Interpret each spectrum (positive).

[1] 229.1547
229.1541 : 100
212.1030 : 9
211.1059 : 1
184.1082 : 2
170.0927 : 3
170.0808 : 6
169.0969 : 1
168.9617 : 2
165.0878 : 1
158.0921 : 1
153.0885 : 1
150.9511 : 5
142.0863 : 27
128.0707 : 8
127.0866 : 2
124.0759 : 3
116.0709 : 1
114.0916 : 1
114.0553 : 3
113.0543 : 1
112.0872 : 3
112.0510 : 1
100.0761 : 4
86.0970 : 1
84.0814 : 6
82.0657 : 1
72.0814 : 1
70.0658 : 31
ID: Tentatively Tmap, CC(C(=O)N1CCCC1C(=O)[O-])[N+](C)(C)C (C11H21N2O3, [M]+). Class: Carboxylic acids and derivatives. RT 93 s.
Fragment ions: 70.0658 C4H8N+; 72.0814 C4H10N+; 82.0657 C5H8N+; 84.0814 C5H10N+; 86.0970 C5H12N+; 100.0761 C5H10NO+; 114.0553 C5H8NO2+; 114.0916 C6H12NO+; 124.0759 C7H10NO+; 127.0866 C6H11N2O+; 128.0707 C6H10NO2+; 142.0863 C7H12NO2+ (C4H9NO lost); 169.0969 C8H13N2O2+ (C3H8O lost); 170.0808 C8H12NO3+ (C3H9N lost); 229.1541 precursor
Possible structures for C11H20N2O3 [M]+ (probability): 0.66 Tmap, CC(C(=O)N1CCCC1C(=O)[O-])[N+](C)(C)C; 0.34 other

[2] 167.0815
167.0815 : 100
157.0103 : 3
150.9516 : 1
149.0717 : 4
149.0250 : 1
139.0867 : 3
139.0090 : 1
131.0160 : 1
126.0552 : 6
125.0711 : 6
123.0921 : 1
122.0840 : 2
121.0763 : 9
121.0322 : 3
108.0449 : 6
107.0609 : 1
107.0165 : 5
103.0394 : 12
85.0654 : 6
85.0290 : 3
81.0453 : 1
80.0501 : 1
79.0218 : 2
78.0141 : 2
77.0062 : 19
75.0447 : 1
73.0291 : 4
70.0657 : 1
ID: Tentative composition C8H11N2O2+. RT 94 s.
Fragment ions: 70.0657 C4H8N+ (C4H3NO2 lost); 73.0291 C3H5O2+ (C5H6N2 lost); 75.0447 C3H7O2+ (C5H4N2 lost); 80.0501 C5H6N+ (C3H5NO2 lost); 81.0453 C4H5N2+ (C4H6O2 lost); 85.0290 C4H5O2+ (C4H6N2 lost); 85.0654 C5H9O+ (C3H2N2O lost); 107.0609 C6H7N2+ (C2H4O2 lost); 108.0449 C6H6NO+ (C2H5NO lost); 121.0763 C7H9N2+ (CH2O2 lost); 122.0840 C7H10N2+•; 123.0921 C7H11N2+ (CO2 lost); 125.0711 C6H9N2O+ (C2H2O lost); 126.0552 C6H8NO2+ (C2H3N lost); 139.0867 C7H11N2O+ (CO lost); 149.0717 C8H9N2O+ (H2O lost); 167.0815 precursor

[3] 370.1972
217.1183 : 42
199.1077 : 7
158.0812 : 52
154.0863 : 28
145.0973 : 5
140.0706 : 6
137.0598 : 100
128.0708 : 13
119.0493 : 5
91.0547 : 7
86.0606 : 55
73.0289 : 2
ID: Tentative composition C17H28N3O6+. RT 94 s.
Fragment ions: 86.0606 C4H8NO+; 91.0547 C7H7+; 119.0493 C8H7O+; 128.0708 C6H10NO2+; 137.0598 C8H9O2+; 140.0706 C7H10NO2+; 145.0973 C6H13N2O2+; 154.0863 C8H12NO2+; 158.0812 C7H12NO3+; 199.1077 C9H15N2O3+; 217.1183 C9H17N2O4+

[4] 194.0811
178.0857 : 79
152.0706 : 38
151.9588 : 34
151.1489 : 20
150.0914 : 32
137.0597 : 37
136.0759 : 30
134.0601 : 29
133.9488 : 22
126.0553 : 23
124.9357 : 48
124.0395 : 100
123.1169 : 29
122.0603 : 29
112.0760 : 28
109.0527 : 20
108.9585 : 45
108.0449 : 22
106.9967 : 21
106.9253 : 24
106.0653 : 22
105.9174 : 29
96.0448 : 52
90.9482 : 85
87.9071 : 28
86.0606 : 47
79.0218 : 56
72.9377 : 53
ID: Likely formula C10H11NO3 ([M+H]+, ion C10H12NO3+). RT 94 s.
Fragment ions: 86.0606 C4H8NO+; 96.0448 C5H6NO+ (C5H6O2 lost); 106.0653 C7H8N+ (C3H4O3 lost); 108.0449 C6H6NO+ (C4H6O2 lost); 109.0527 C6H7NO+•; 112.0760 C6H10NO+ (C4H2O2 lost); 122.0603 C7H8NO+ (C3H4O2 lost); 124.0395 C6H6NO2+ (C4H6O lost); 126.0553 C6H8NO2+ (C4H4O lost); 134.0601 C8H8NO+ (C2H4O2 lost); 136.0759 C8H10NO+ (C2H2O2 lost); 137.0597 C8H9O2+ (C2H3NO lost); 150.0914 C9H12NO+ (CO2 lost); 152.0706 C8H10NO2+ (C2H2O lost)

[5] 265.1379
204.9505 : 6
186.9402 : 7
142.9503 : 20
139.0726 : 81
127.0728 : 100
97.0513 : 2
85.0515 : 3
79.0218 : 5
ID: Tentatively Nc1nc(N)nc(NCNc2nc(N)nc(N)n2)n1 or a related isomer (C7H12N12, [M+H]+). RT 96 s.
Possible structures for C7H12N12 [M+H]+ (probability): 0.41 Nc1nc(N)nc(NCNc2nc(N)nc(N)n2)n1; 0.59 other

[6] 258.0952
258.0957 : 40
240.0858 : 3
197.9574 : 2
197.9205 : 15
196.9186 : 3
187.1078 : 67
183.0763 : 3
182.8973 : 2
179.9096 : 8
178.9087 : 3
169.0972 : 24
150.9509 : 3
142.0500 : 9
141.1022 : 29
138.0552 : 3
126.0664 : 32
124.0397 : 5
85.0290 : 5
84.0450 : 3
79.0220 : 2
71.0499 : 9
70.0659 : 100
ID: Small ions: 126.0664 C5H8N3O+. RT 97 s.

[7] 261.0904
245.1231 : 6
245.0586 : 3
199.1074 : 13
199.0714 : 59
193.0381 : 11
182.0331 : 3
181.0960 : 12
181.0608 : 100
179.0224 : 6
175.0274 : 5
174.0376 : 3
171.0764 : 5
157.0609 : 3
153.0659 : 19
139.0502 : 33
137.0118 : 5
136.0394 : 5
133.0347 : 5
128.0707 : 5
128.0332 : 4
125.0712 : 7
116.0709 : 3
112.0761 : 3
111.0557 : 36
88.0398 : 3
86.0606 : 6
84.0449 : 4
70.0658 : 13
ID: Tentative composition C10H17N2O4S+. This scan alone may not settle the call. RT 98 s.
Fragment ions: 70.0658 C4H8N+; 86.0606 C4H8NO+; 111.0557 C5H7N2O+; 125.0712 C6H9N2O+; 128.0707 C6H10NO2+; 136.0394 C7H6NO2+; 139.0502 C6H7N2O2+; 153.0659 C7H9N2O2+; 171.0764 C7H11N2O3+ (C3H6OS lost); 181.0608 C8H9N2O3+ (C2H8OS lost); 199.0714 C8H11N2O4+ (C2H6S lost); 199.1074 C9H15N2O3+ (CH2OS lost)

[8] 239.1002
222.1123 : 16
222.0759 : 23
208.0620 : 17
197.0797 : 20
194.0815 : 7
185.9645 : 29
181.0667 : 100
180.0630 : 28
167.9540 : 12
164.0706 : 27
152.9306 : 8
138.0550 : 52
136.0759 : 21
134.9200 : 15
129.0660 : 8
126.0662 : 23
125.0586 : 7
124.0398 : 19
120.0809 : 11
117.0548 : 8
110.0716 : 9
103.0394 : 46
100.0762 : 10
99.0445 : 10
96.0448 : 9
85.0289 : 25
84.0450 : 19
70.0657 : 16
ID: Tentative composition C9H16N2NaO4+. Class: Carboxylic acids and derivatives. RT 99 s.
Fragment ions: 70.0657 C4H8N+; 84.0450 C4H6NO+; 85.0289 C4H5O2+; 96.0448 C5H6NO+; 99.0445 C5H7O2+; 100.0762 C5H10NO+; 103.0394 C4H7O3+; 117.0548 C5H9O3+; 120.0809 C8H10N+; 124.0398 C6H6NO2+; 129.0660 C5H9N2O2+; 136.0759 C8H10NO+; 138.0550 C7H8NO2+; 164.0706 C9H10NO2+ (H6NNaO2 lost); 180.0630 C7H11NNaO3+ (C2H5NO lost); 197.0797 C8H14NaO4+ (CH2N2 lost)

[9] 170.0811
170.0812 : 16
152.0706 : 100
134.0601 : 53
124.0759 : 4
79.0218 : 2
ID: Likely pyridoxine, Cc1ncc(CO)c(CO)c1O or a close isomer (C8H11NO3, [M+H]+). Class: Pyridines and derivatives. RT 100 s.
Fragment ions: 134.0601 C8H8NO+ (2 H2O lost); 152.0706 C8H10NO2+ (H2O lost); 170.0812 precursor
Possible structures for C8H11NO3 [M+H]+ (probability): 0.45 pyridoxine, Cc1ncc(CO)c(CO)c1O; 0.55 other

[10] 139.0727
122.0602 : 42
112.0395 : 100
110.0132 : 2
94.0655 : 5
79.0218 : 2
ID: No confident match or formula. RT 101 s.

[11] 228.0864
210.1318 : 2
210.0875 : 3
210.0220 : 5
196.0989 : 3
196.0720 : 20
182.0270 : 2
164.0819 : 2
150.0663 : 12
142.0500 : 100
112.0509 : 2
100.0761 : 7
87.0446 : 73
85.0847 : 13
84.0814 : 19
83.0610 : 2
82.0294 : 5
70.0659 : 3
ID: Tentative composition C10H14NO5+. RT 102 s.
Fragment ions: 82.0294 C4H4NO+; 84.0814 C5H10N+; 87.0446 C4H7O2+; 100.0761 C5H10NO+; 142.0500 C6H8NO3+ (C4H6O2 lost)
Possible structures for C10H13NO5 [M+H]+ (probability): 0.06 4-[(2,4-dioxooxan-3-ylidene)methylamino]butanoic acid, O=C(O)CCCNC=C1C(=O)CCOC1=O; 0.03 CC(O)C1C(=O)N2C(C(=O)O)C(=O)C(C)C12 (in silico); 0.03 COC(=O)C1C(=O)CC2C(C(C)O)C(=O)N12; 0.88 other

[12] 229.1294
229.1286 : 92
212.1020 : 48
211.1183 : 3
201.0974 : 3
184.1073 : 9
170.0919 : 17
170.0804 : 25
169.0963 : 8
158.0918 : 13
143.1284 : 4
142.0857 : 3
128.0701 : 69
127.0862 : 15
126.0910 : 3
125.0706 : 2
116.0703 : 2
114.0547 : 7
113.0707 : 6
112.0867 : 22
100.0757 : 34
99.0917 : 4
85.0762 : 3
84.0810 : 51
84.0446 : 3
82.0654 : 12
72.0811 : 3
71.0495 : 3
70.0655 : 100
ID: Likely formula C9H16N4O3 ([M+H]+, ion C9H17N4O3+). Class: Carboxylic acids and derivatives. RT 103 s.
Fragment ions: 70.0655 C4H8N+; 82.0654 C5H8N+; 84.0810 C5H10N+; 100.0757 C5H10NO+; 112.0867 C5H10N3+; 113.0707 C5H9N2O+; 114.0547 C5H8NO2+; 127.0862 C6H11N2O+; 128.0701 C6H10NO2+; 158.0918 C6H12N3O2+ (C3H5NO lost); 170.0804 C6H10N4O2+•; 170.0919 C7H12N3O2+ (C2H5NO lost); 229.1286 precursor

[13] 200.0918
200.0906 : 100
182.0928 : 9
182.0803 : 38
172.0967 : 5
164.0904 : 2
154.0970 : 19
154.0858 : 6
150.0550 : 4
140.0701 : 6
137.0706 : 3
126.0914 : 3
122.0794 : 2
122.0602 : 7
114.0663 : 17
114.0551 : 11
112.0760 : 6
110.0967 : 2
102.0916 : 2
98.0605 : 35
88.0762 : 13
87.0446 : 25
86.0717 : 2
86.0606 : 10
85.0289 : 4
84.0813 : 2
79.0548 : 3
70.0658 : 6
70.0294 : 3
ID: Ion formula C9H14NO4+; adduct and structure open. RT 103 s.
Fragment ions: 70.0294 C3H4NO+; 70.0658 C4H8N+; 79.0548 C6H7+; 84.0813 C5H10N+; 85.0289 C4H5O2+; 86.0606 C4H8NO+; 87.0446 C4H7O2+; 88.0762 C4H10NO+; 98.0605 C5H8NO+; 102.0916 C5H12NO+ (C4H2O3 lost); 110.0967 C7H12N+ (C2H2O4 lost); 112.0760 C6H10NO+ (C3H4O3 lost); 114.0551 C5H8NO2+ (C4H6O2 lost); 122.0602 C7H8NO+ (C2H6O3 lost); 126.0914 C7H12NO+ (C2H2O3 lost); 140.0701 C7H10NO2+ (C2H4O2 lost); 150.0550 C8H8NO2+ (CH6O2 lost); 154.0858 C8H12NO2+ (CH2O2 lost); 172.0967 C8H14NO3+ (CO lost); 200.0906 precursor

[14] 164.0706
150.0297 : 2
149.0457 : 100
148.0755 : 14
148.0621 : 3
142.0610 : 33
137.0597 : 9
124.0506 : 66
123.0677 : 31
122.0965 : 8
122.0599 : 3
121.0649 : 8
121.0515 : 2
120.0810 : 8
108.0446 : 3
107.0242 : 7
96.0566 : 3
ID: Likely formula C9H9NO2 ([M+H]+, ion C9H10NO2+). RT 104 s.

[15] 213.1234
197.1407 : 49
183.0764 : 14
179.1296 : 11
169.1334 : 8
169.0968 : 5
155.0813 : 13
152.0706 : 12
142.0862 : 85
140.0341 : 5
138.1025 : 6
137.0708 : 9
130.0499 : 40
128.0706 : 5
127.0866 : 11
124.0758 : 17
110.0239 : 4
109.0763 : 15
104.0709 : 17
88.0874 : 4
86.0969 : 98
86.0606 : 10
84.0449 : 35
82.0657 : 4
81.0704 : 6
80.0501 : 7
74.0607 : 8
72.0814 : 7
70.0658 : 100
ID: Likely formula C10H16N2O3 ([M+H]+, ion C10H17N2O3+). RT 104 s.
Fragment ions: 70.0658 C4H8N+; 72.0814 C4H10N+; 74.0607 C3H8NO+; 80.0501 C5H6N+; 81.0704 C6H9+; 82.0657 C5H8N+; 84.0449 C4H6NO+; 86.0606 C4H8NO+; 86.0969 C5H12N+; 104.0709 C4H10NO2+; 109.0763 C6H9N2+; 110.0239 C5H4NO2+; 124.0758 C7H10NO+ (C3H7NO2 lost); 127.0866 C6H11N2O+ (C4H6O2 lost); 128.0706 C6H10NO2+ (C4H7NO lost); 130.0499 C5H8NO3+ (C5H9N lost); 137.0708 C7H9N2O+ (C3H8O2 lost); 140.0341 C6H6NO3+ (C4H11N lost); 142.0862 C7H12NO2+ (C3H5NO lost); 152.0706 C8H10NO2+ (C2H7NO lost); 155.0813 C7H11N2O2+ (C3H6O lost); 169.0968 C8H13N2O2+ (C2H4O lost); 169.1334 C9H17N2O+ (CO2 lost); 183.0764 C8H11N2O3+ (C2H6 lost)
Possible structures for C10H16N2O3 [M+H]+ (probability): 0.42 Pro-Pro, O=C(O)C1CCCN1C(=O)C1CCCN1; 0.58 other

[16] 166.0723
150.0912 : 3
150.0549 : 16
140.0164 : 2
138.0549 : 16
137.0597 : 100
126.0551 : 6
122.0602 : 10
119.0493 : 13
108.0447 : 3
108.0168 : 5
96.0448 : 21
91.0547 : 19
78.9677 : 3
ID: Ion formula C6H8N5O+; adduct and structure open. This scan alone may not settle the call. RT 105 s.

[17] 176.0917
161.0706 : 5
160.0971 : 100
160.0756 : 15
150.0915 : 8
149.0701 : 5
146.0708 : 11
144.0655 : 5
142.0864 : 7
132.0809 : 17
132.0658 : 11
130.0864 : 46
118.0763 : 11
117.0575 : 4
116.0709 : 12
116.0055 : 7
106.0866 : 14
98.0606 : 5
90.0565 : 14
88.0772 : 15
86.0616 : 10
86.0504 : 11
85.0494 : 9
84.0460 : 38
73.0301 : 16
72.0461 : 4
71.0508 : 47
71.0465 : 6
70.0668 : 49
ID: Ion formula C7H14NO4+; adduct and structure open. This scan alone may not settle the call. Some main peaks are unassigned, so the spectrum may be mixed. RT 105 s.

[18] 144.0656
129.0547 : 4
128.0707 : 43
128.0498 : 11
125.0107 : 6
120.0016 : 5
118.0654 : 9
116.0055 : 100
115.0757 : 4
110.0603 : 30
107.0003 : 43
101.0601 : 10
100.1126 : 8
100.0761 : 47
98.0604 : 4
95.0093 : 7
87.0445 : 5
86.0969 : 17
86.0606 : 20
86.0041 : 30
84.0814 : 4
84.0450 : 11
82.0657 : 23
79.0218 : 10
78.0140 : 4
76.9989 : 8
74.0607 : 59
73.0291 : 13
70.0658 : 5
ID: Ion formula C6H10NO3+; adduct and structure open. RT 105 s.

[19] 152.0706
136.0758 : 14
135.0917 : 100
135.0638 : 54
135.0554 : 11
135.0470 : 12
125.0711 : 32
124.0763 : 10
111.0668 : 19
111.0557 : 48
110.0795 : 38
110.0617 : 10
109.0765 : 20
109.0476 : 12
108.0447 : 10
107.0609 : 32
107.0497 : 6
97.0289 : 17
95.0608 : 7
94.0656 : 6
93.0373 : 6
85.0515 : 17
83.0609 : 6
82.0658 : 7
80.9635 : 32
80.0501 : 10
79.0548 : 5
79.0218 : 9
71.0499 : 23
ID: Likely formula C8H9NO2 ([M+H]+, ion C8H10NO2+). Some main peaks are unassigned, so the spectrum may be mixed. RT 106 s.

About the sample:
Study organism: Streptomyces
Acquired on: Q Exactive
Study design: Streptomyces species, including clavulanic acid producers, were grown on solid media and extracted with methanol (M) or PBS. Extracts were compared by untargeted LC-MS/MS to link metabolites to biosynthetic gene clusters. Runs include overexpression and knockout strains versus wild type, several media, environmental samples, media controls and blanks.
Genotype: wild type
Extract: methanol
Data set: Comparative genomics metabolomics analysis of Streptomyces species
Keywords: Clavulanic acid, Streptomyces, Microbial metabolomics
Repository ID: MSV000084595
